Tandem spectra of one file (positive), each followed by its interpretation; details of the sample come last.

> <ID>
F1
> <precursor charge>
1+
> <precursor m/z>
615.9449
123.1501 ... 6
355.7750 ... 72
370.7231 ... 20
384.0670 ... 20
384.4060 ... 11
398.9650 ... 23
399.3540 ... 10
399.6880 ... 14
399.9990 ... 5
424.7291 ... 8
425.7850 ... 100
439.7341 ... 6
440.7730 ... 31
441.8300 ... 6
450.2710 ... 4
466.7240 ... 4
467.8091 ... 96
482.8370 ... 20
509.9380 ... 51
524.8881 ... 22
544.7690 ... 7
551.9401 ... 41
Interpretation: Likely inorganic or metal-containing ion. (p = 0.65). Observed at 1535 s.

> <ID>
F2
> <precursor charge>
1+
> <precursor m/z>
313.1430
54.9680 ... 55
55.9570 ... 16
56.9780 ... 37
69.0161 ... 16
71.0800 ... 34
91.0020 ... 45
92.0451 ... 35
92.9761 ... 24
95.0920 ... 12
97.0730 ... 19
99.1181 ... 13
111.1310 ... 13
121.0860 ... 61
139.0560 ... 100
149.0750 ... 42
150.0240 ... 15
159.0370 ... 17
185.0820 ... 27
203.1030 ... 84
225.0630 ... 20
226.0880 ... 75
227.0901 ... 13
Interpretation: No annotation. Observed at 1535 s.

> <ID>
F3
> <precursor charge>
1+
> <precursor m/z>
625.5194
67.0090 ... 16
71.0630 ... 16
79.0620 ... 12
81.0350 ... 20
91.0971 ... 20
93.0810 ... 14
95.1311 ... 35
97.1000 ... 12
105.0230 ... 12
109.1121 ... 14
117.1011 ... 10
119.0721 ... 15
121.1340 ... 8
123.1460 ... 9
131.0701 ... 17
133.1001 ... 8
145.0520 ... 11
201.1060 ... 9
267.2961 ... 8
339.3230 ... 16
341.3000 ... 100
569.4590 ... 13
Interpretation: Tentative composition C39H70NaO4+. This ion alone may not settle the call. Much of the strong signal is not assigned to this ion. Observed at 1536 s.

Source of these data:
Organism: Homo sapiens
MS platform: Orbitrap Eclipse
Study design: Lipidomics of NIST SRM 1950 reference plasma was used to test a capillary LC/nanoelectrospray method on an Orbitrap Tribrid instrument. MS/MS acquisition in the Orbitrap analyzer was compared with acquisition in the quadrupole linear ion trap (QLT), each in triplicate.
Method: MS/MS in quadrupole linear ion trap
Material: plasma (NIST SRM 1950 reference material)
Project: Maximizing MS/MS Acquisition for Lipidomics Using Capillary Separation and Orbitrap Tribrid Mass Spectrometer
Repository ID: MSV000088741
